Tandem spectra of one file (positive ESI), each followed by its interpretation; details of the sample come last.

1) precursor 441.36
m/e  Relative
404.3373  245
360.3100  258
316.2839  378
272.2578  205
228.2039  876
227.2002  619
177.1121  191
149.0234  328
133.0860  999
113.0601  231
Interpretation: By mass alone: 113.0601 C6H9O2+. Retention 1265 s.

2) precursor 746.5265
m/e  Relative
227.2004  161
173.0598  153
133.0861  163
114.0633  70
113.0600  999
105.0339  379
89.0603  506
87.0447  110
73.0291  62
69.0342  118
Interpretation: By mass alone: 113.0600 C6H9O2+, 89.0603 C4H9O2+, 87.0447 C4H7O2+, 73.0291 C3H5O2+, 69.0342 C4H5O+. Retention 1266 s.

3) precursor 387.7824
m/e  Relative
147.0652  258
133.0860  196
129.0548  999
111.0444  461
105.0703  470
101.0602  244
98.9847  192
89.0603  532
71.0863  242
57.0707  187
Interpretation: By mass alone: 111.0444 C6H7O2+, 105.0703 C8H9+, 101.0602 C5H9O2+, 89.0603 C4H9O2+, 71.0863 C5H11+, 57.0707 C4H9+. Retention 1267 s.

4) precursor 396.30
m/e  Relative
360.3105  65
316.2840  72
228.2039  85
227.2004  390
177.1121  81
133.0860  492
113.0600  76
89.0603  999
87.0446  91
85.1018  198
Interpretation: By mass alone: 113.0600 C6H9O2+, 89.0603 C4H9O2+, 87.0446 C4H7O2+, 85.1018 C6H13+. Retention 1266 s.

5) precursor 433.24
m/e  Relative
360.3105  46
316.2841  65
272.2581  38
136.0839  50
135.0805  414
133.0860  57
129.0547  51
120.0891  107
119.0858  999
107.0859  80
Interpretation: By mass alone: 119.0858 C9H11+, 107.0859 C8H11+. Retention 1266 s.

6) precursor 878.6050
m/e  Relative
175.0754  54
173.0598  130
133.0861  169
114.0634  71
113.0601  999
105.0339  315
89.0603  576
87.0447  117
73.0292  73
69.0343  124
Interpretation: By mass alone: 113.0601 C6H9O2+, 89.0603 C4H9O2+, 87.0447 C4H7O2+, 73.0292 C3H5O2+, 69.0343 C4H5O+. Retention 1265 s.

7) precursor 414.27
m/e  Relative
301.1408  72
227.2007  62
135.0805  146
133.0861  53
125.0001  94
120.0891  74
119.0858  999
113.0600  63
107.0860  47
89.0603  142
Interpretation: Tentatively 7alpha-hydroxy-3-oxo-5beta-cholan-24-oate, CC(CCC(=O)O)C1CCC2C3C(O)CC4CC(=O)CCC4(C)C3CCC12C or a related isomer (C24H38O4, [M+Na]+). The selected precursor is its M+1 isotope peak. (p = 0.50). Retention 1267 s.

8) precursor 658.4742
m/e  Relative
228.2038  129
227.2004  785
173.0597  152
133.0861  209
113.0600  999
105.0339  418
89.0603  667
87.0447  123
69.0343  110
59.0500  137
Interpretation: By mass alone: 113.0600 C6H9O2+, 89.0603 C4H9O2+, 87.0447 C4H7O2+, 69.0343 C4H5O+, 59.0500 C3H7O+. Retention 1266 s.

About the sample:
Species: Theonella swinhoei
Mass spectrometer: Q Exactive
Preparation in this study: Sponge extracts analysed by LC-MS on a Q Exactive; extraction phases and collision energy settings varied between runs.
Dataset: Theonella swinhoei (white chemotype)
MassIVE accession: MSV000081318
